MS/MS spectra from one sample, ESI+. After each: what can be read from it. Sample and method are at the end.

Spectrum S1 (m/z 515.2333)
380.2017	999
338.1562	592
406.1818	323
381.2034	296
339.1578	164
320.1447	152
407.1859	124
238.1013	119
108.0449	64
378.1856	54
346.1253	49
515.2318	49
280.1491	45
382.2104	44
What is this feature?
Ion C31H32FN2O4+, likely [M+H]+ of C31H31FN2O4; structure open. Confidence 0.85. It comes off at 341 s.
Chance of each structure for C31H31FN2O4 [M+H]+: 0.16 CC(C)c1c(C(=O)Nc2ccc(O)cc2)c(-c2ccccc2)c(-c2ccc(F)cc2)n1CCCCC(=O)O (in silico); 0.84 something else

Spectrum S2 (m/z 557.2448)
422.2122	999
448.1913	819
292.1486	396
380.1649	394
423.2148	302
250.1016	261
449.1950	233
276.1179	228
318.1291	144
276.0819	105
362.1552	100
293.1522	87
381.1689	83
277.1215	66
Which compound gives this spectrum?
[M+H]+ of C33H33FN2O5; a weak lead is O-Hydroxyatorvastatin lactone, CC(C)c1c(C(=O)Nc2ccccc2O)c(-c2ccccc2)c(-c2ccc(F)cc2)n1CCC1CC(O)CC(=O)O1 or something close to it. Confidence 0.51. It comes off at 359 s.
Chance of each structure for C33H33FN2O5 [M+H]+: 0.14 O-Hydroxyatorvastatin lactone, CC(C)c1c(C(=O)Nc2ccccc2O)c(-c2ccccc2)c(-c2ccc(F)cc2)n1CCC1CC(O)CC(=O)O1; 0.09 P-Hydroxyatorvastatin lactone, CC(C)c1c(C(=O)Nc2ccc(O)cc2)c(-c2ccccc2)c(-c2ccc(F)cc2)n1CCC1CC(O)CC(=O)O1; 0.77 something else

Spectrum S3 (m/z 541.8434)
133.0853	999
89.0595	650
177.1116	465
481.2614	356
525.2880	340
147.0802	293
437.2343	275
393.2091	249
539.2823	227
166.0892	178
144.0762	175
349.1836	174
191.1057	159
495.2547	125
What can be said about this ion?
By mass alone: 144.0762 C5H10N3O2+, 133.0853 C6H13O3+, 89.0595 C4H9O2+. It comes off at 371 s.

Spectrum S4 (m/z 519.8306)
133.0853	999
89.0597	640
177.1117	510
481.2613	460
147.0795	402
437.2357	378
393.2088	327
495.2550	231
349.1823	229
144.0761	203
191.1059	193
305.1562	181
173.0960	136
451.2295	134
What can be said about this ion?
By mass alone: 144.0761 C5H10N3O2+, 133.0853 C6H13O3+, 89.0597 C4H9O2+. It comes off at 372 s.

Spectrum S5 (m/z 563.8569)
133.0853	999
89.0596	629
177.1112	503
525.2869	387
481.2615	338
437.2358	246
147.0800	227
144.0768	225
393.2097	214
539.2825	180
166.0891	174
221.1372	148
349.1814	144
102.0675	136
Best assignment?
By mass alone: 133.0853 C6H13O3+, 89.0596 C4H9O2+. It comes off at 372 s.

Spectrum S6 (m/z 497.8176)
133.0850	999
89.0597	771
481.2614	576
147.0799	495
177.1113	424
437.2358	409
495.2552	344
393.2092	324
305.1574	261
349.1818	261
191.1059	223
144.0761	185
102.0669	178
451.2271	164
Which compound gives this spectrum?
By mass alone: 144.0761 C5H10N3O2+, 89.0597 C4H9O2+. It comes off at 373 s.

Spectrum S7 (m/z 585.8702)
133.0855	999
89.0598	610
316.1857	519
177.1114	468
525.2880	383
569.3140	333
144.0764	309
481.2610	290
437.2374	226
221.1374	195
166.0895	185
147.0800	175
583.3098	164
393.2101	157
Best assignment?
By mass alone: 144.0764 C5H10N3O2+, 133.0855 C6H13O3+, 89.0598 C4H9O2+. It comes off at 374 s.

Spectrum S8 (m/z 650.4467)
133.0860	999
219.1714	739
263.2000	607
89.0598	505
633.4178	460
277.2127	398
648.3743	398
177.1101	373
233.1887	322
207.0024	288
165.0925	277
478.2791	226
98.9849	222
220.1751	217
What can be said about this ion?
Composition C33H64NO11+; not identified further. A better scan would help confirm this. It comes off at 390 s.

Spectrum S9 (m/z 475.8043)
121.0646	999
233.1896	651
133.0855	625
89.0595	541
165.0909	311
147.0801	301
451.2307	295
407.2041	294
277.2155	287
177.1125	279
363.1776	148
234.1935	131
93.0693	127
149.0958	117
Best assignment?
By mass alone: 133.0855 C6H13O3+, 121.0646 C8H9O+, 89.0595 C4H9O2+. It comes off at 393 s.

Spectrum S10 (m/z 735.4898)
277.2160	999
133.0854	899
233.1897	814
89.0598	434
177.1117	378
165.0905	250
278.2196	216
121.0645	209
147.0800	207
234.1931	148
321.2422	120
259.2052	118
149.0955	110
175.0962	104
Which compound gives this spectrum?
[M+H]+ of C38H70O13; a weak lead is CCCCCCCCc1ccc(OCCOCCOCCOCCOCCOCCOCCOCCOCCOCCOCCOCCO)cc1 or something close to it. Confidence 0.51. It comes off at 394 s.
Chance of each structure for C38H70O13 [M+H]+: 0.30 CC(C)(C)CC(C)(C)c1ccc(OCCOCCOCCOCCOCCOCCOCCOCCOCCOCCOCCOCCO)cc1; 0.16 CCCCCCCCc1ccc(OCCOCCOCCOCCOCCOCCOCCOCCOCCOCCOCCOCCO)cc1; 0.54 something else

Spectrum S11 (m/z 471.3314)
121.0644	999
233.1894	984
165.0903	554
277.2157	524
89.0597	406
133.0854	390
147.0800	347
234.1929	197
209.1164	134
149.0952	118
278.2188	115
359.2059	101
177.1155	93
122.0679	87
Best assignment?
Tentatively CC(C)(C)CC(C)(C)c1ccc(OCCOCCOCCOCCOCCOCCO)cc1 (C26H46O7, [M+H]+). Likely class: Benzene and substituted derivatives. Confidence 0.64. It comes off at 398 s.
Chance of each structure for C26H46O7 [M+H]+: 0.64 CC(C)(C)CC(C)(C)c1ccc(OCCOCCOCCOCCOCCOCCO)cc1; 0.36 something else

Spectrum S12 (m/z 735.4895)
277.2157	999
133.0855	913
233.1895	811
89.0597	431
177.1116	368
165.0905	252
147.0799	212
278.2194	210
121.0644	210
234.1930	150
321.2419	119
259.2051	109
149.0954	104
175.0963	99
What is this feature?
[M+H]+ of C38H70O13; a weak lead is CCCCCCCCc1ccc(OCCOCCOCCOCCOCCOCCOCCOCCOCCOCCOCCOCCO)cc1 or something close to it. Confidence 0.51. It comes off at 398 s.
Chance of each structure for C38H70O13 [M+H]+: 0.30 CC(C)(C)CC(C)(C)c1ccc(OCCOCCOCCOCCOCCOCCOCCOCCOCCOCCOCCOCCO)cc1; 0.16 CCCCCCCCc1ccc(OCCOCCOCCOCCOCCOCCOCCOCCOCCOCCOCCOCCO)cc1; 0.54 something else

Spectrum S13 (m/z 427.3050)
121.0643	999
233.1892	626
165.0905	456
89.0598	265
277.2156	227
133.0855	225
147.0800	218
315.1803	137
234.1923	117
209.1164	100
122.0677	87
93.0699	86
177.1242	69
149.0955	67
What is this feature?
[M+H]+ of C24H42O6, probably CC(C)(C)CC(C)(C)c1ccc(OCCOCCOCCOCCOCCO)cc1. Likely class: Benzene and substituted derivatives. Confidence 0.72. It comes off at 399 s.
Chance of each structure for C24H42O6 [M+H]+: 0.72 CC(C)(C)CC(C)(C)c1ccc(OCCOCCOCCOCCOCCO)cc1; 0.03 CCCCCC(C)(C)c1ccc(OCCOCCOCCOCCOCCO)cc1; 0.25 something else

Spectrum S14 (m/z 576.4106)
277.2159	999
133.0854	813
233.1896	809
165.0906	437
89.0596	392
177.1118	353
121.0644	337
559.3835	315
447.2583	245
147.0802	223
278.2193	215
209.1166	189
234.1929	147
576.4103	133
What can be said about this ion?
Tentatively Anapoe-X-114, CC(C)(C)CC(C)(C)c1ccc(OCCOCCOCCOCCOCCOCCOCCOCCO)cc1 (C30H54O9, [M+NH4]+). Likely class: Benzene and substituted derivatives. Confidence 0.59. It comes off at 402 s.
Chance of each structure for C30H54O9 [M+NH4]+: 0.59 Anapoe-X-114, CC(C)(C)CC(C)(C)c1ccc(OCCOCCOCCOCCOCCOCCOCCOCCO)cc1; 0.41 something else

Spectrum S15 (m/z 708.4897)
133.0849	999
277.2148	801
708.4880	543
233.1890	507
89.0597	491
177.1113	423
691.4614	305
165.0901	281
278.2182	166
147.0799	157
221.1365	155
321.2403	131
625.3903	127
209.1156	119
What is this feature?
Tentatively Octoxynol-11, CC(C)(C)CC(C)(C)c1ccc(OCCOCCOCCOCCOCCOCCOCCOCCOCCOCCOCCO)cc1 (C36H66O12, [M+NH4]+). Confidence 0.56. It comes off at 407 s.
Chance of each structure for C36H66O12 [M+NH4]+: 0.56 Octoxynol-11, CC(C)(C)CC(C)(C)c1ccc(OCCOCCOCCOCCOCCOCCOCCOCCOCCOCCOCCO)cc1; 0.08 CCCCCCCCc1ccc(OCCOCCOCCOCCOCCOCCOCCOCCOCCOCCOCCO)cc1; 0.36 something else

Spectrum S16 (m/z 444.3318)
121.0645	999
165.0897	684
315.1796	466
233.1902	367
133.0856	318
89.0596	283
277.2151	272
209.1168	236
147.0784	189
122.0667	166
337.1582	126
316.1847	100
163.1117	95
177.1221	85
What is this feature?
Tentatively CC(C)(C)CC(C)(C)c1ccc(OCCOCCOCCOCCOCCO)cc1 (C24H42O6, [M+NH4]+). Likely class: Benzene and substituted derivatives. Confidence 0.67. It comes off at 408 s.
Chance of each structure for C24H42O6 [M+NH4]+: 0.67 CC(C)(C)CC(C)(C)c1ccc(OCCOCCOCCOCCOCCO)cc1; 0.04 CCCCCC(C)(C)c1ccc(OCCOCCOCCOCCOCCO)cc1; 0.29 something else

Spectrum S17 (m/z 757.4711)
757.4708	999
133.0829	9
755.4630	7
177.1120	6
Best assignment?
Composition C38H70NaO13+; not identified further. This ion alone may not settle the call. It comes off at 408 s.

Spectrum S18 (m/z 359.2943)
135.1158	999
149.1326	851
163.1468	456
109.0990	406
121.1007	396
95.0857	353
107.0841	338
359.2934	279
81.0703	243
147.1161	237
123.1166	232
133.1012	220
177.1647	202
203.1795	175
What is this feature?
[M+H-H2O]+ of C24H40O3; a weak lead is Lithocholic acid, CC(CCC(=O)O)C1CCC2C3CCC4CC(O)CCC4(C)C3CCC12C or something close to it. Likely class: Steroids and steroid derivatives. Confidence 0.53. It comes off at 413 s.
Chance of each structure for C24H40O3 [M+H-H2O]+: 0.46 Lithocholic acid, CC(CCC(=O)O)C1CCC2C3CCC4CC(O)CCC4(C)C3CCC12C; 0.04 CC(CCC(=O)O)C1CCC2C3CCC4CCCC(O)C4(C)C3CCC12C; 0.03 CC(CCC1CCC2C3CCC4CC(O)CCC4(C)C3CCC12C)C(=O)O; 0.47 something else

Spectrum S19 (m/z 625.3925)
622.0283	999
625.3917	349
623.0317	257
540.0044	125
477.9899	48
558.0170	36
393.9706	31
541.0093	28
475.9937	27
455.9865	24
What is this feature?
Best ion formula, uncertain: C32H58NaO10+. This ion alone may not settle the call. Some main peaks are unassigned, so the spectrum may be mixed. It comes off at 414 s.

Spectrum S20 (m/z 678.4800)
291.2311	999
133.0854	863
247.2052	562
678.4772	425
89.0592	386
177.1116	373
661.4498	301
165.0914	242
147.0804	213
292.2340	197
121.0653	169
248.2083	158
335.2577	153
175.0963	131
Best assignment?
[M+NH4]+ of C35H64O11; a weak lead is CCCCCCCCCc1ccc(OCCOCCOCCOCCOCCOCCOCCOCCOCCOCCO)cc1 or something close to it. Confidence 0.51. It comes off at 418 s.
Chance of each structure for C35H64O11 [M+NH4]+: 0.27 CCCCCCCCCc1ccc(OCCOCCOCCOCCOCCOCCOCCOCCOCCOCCO)cc1; 0.16 CCCCCCC(C)(C)c1ccc(OCCOCCOCCOCCOCCOCCOCCOCCOCCOCCO)cc1; 0.04 CC(C)CC(C)CC(C)c1ccc(OCCOCCOCCOCCOCCOCCOCCOCCOCCOCCO)cc1; 0.53 something else

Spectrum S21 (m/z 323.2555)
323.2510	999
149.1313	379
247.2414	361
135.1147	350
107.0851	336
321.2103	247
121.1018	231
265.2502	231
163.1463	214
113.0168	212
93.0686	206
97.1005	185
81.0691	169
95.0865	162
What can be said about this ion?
By mass alone: 149.1313 C11H17+, 107.0851 C8H11+, 97.1005 C7H13+. It comes off at 423 s.

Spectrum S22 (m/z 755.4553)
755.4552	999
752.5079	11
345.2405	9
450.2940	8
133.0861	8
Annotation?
Ion C38H68NaO13+, likely [M+Na]+ of C38H68O13; structure open. This ion alone may not settle the call. Confidence 0.88. It comes off at 426 s.

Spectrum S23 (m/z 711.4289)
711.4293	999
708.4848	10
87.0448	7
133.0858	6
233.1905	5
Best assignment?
Composition C36H64NaO12+; not identified further. This ion alone may not settle the call. It comes off at 428 s.

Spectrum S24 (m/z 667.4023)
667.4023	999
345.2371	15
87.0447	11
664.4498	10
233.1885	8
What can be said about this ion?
Composition C34H60NaO11+; not identified further. This ion alone may not settle the call. It comes off at 429 s.

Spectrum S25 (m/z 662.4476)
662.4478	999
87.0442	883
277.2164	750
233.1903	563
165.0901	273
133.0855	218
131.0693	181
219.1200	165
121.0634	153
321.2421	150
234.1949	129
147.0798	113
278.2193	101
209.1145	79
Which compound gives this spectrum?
[M+NH4]+ of C34H60O11; a weak lead is CCCCCCCCc1ccc(OCCOCCOCCOCCOCCOCCOCCOCCOCCOC(C)=O)cc1 or something close to it. Confidence 0.52. It comes off at 429 s.
Chance of each structure for C34H60O11 [M+NH4]+: 0.22 CCCCCCCCc1ccc(OCCOCCOCCOCCOCCOCCOCCOCCOCCOC(C)=O)cc1; 0.06 CC(=O)OCCOCCOCCOCCOCCOCCOCCOCCOCCOc1ccc(C(C)(C)CC(C)(C)C)cc1 (in silico); 0.72 something else

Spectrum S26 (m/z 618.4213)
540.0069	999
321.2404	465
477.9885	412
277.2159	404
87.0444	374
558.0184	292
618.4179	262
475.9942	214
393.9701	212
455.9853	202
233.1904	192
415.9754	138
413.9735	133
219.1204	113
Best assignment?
Composition C32H60NO10+; not identified further. Some main peaks are unassigned, so the spectrum may be mixed. It comes off at 431 s.

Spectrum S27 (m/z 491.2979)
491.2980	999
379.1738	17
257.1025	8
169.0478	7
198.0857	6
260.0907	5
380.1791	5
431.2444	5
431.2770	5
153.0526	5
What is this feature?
Best ion formula, uncertain: C26H44NaO7+. A better scan would help confirm this. It comes off at 435 s.

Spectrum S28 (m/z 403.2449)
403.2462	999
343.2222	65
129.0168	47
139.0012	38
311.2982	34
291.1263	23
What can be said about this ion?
Composition C22H36NaO5+; not identified further. It comes off at 439 s.

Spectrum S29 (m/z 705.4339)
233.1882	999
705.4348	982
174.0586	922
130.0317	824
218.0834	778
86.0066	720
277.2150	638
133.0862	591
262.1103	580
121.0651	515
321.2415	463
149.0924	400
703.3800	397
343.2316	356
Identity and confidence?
By mass alone: 133.0862 C6H13O3+, 121.0651 C8H9O+. It comes off at 439 s.

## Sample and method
Organism: Homo sapiens
Mass spectrometer: maXis
Preparation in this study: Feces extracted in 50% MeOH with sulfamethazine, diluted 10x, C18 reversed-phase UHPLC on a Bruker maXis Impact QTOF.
Sample metadata: treatment: with buffer; method: C18 RP-UHPLC, Bruker maXis Impact; extract: 50% methanol; material: feces; clinical group: HIV infection with opioid and methamphetamine addiction
Project: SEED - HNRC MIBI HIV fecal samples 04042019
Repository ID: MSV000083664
